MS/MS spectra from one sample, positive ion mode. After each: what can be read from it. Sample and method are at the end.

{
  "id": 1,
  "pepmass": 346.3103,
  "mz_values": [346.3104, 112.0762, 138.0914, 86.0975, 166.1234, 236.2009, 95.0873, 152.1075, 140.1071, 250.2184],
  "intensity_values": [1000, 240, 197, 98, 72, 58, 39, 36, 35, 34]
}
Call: Low-mass fragments fit 166.1234 C10H16NO+, 152.1075 C9H14NO+, 140.1071 C8H14NO+, 138.0914 C8H12NO+, 112.0762 C6H10NO+. Retention time: 9.2 min.

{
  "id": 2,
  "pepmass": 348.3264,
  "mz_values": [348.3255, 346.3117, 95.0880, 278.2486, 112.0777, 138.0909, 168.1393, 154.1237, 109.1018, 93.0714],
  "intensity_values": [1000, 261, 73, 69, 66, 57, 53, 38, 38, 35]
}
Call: Tentative composition C23H42NO+. Retention time: 9.3 min.

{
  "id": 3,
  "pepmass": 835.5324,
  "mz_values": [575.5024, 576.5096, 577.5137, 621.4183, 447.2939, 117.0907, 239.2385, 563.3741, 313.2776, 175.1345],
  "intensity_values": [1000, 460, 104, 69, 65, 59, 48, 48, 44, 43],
  "assignment": ["C37H67O4+", "C37H68O4+•", "", "", "C23H43O8+", "C6H13O2+", "", "", "", ""]
}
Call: Tentatively the lipid PI 34:2 (C43H79O13P, [M+H]+). (p = 0.61). Retention time: 10.6 min.

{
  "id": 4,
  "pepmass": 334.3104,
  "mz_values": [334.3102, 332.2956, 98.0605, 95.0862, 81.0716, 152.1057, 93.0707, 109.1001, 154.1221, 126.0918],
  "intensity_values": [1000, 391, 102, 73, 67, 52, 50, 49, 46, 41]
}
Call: Composition C22H40NO+; not identified further. Retention time: 9.2 min.

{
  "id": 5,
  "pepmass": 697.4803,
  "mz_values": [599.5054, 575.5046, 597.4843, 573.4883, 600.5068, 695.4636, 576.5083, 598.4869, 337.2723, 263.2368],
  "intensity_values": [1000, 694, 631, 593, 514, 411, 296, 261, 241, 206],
  "assignment": ["C39H67O4+", "C37H67O4+", "", "C37H65O4+", "", "", "", "", "C21H37O3+", "C18H31O+"]
}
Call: Tentatively the lipid PA 36:4 (C39H69O8P, [M+H]+). (p = 0.58). Retention time: 10.6 min.

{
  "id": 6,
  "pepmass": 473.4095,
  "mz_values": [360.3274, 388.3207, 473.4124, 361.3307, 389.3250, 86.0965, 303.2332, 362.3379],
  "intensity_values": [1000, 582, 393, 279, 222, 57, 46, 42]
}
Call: Ranked ion formulas (unconfirmed): C30H53N2O2+ 0.77. If right, neutral C30H52N2O2, [M+H]+. Under C30H53N2O2+: fragment formulas: 388.3207 C25H42NO2+, 360.3274 C24H42NO+, 303.2332 C20H31O2+, 86.0965 C5H12N+. Retention time: 9.2 min.

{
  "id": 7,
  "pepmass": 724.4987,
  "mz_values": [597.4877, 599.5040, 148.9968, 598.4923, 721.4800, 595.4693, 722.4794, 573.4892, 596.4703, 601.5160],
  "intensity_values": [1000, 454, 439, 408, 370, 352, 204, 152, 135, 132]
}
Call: Unassigned. Retention time: 10.5 min.

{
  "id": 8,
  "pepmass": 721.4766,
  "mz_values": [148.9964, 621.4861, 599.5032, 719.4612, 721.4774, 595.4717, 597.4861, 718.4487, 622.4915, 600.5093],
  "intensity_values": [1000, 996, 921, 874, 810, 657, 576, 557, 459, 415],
  "assignment": ["C2H7NaO4P+", "", "C37H68NaO4+", "", "C39H71NaO8P+ precursor", "", "C37H66NaO4+", "", "", ""]
}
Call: Likely CCC=CCC=CCC=CCCCCCCCC(=O)OC(COC(=O)CCCCCCCCCCCCCCC)COP(=O)(O)OCC or a close isomer (C39H71O8P, [M+Na]+). Class: Glycerophospholipids. (p = 0.85). Retention time: 10.8 min.
Ranked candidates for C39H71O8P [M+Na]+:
  0.40 CCC=CCC=CCC=CCCCCCCCC(=O)OC(COC(=O)CCCCCCCCCCCCCCC)COP(=O)(O)OCC
  0.04 CCCC=CCC=CCCCCCCCC(=O)OC(COC(=O)CCCCCCCC=CCCCCCCCC)COP(=O)(O)OCC
  0.03 CCC=CCC=CCC=CCCCCCCCCCC(=O)OC(COC(=O)CCCCCCCCCCCCC)COP(=O)(O)OCC
  0.53 other

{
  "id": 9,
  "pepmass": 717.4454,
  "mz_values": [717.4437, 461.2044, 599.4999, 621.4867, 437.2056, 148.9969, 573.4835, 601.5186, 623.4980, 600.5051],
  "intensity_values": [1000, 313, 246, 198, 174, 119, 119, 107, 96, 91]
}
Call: Unknown. Retention time: 11.2 min.

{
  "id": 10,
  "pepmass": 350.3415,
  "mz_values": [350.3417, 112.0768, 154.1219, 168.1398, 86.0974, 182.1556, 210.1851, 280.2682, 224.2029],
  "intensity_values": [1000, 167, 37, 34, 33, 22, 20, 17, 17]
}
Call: Composition C23H44NO+; not identified further. A better scan would help confirm this. Retention time: 9.9 min.

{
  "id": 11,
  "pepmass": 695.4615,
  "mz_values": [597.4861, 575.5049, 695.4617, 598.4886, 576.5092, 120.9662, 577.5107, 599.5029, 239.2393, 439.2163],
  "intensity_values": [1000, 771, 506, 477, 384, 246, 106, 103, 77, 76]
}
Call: C37H69NaO8P+; most likely C37H69O8P as [M+Na]+. No structure assigned. Retention time: 11.6 min.

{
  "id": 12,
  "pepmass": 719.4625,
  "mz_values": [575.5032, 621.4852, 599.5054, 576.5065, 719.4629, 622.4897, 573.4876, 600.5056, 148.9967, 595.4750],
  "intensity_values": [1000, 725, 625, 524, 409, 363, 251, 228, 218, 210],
  "assignment": ["", "C39H66NaO4+", "", "", "C39H69NaO8P+ precursor", "", "", "", "C2H7NaO4P+", ""]
}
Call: Tentative composition C39H69NaO8P+. (p = 0.64). Retention time: 9.6 min.

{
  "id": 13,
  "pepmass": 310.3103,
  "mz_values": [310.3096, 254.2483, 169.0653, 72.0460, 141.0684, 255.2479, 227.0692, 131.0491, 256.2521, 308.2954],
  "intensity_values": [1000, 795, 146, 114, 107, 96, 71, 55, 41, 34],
  "assignment": ["C20H40NO+ precursor", "C16H32NO+", "", "", "", "", "", "", "", ""]
}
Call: C20H40NO+; most likely C20H39NO as [M+H]+. No structure assigned. (p = 0.84). Retention time: 9.2 min.

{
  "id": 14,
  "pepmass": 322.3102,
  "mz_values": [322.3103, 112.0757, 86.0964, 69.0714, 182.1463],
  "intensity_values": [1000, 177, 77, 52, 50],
  "assignment": ["C21H40NO+ precursor", "C6H10NO+", "C5H12N+", "", ""]
}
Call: C21H40NO+; most likely C21H39NO as [M+H]+. No structure assigned. (p = 0.72). Retention time: 9.5 min.

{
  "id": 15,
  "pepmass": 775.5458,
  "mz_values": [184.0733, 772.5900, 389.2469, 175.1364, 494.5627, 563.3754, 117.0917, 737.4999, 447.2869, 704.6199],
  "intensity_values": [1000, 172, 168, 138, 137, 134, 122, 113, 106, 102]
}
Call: Low-mass fragments fit 117.0917 C6H13O2+. Retention time: 10.1 min.

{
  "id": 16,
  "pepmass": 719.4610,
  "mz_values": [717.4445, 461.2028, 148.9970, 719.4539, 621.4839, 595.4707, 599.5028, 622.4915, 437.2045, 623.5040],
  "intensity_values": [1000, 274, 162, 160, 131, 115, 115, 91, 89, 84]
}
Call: Tentative composition C39H69NaO8P+. Retention time: 11.3 min.

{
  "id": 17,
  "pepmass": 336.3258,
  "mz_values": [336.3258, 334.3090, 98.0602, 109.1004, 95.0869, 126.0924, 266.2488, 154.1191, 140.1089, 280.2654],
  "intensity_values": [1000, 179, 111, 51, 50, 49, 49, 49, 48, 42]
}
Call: Tentative composition C22H42NO+. Retention time: 9.2 min.

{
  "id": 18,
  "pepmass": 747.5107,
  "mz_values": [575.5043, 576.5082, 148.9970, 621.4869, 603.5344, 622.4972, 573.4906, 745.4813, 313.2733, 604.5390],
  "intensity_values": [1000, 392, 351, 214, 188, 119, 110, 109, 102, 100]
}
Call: Not annotated. Retention time: 9.9 min.

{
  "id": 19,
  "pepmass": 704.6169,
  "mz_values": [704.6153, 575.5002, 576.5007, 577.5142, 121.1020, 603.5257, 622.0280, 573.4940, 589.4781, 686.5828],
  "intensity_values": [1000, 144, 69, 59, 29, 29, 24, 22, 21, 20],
  "assignment": ["C42H83NNaO5+ precursor", "C35H68NaO4+", "", "C35H70NaO4+", "C9H13+", "", "", "", "C35H66NaO5+", ""]
}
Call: Probably Cer 42:1;O4, C42H83NO5, as [M+Na]+. This ion alone may not settle the call. (p = 0.74). Retention time: 10.1 min.

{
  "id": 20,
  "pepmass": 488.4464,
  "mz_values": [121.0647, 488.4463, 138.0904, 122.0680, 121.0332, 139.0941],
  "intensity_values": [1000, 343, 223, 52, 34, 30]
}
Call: Low-mass fragments fit 121.0647 C8H9O+. Ranked ion formulas (unconfirmed): C32H58NO2+ 0.36. Retention time: 10.8 min.

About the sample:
Source given for the study: food metagenome
MS platform: maXis
Study design: Global FoodOmics survey of fruit and vegetable metabolomes from many different foods, extracted with ethanol and profiled by untargeted LC-MS/MS. Each food item is a separate sample, with blanks and a standard mix as controls.
Method: dilution 5x
Extract: ethanol
Study: GFOP - Food - Plate16 fruit/veg
MassIVE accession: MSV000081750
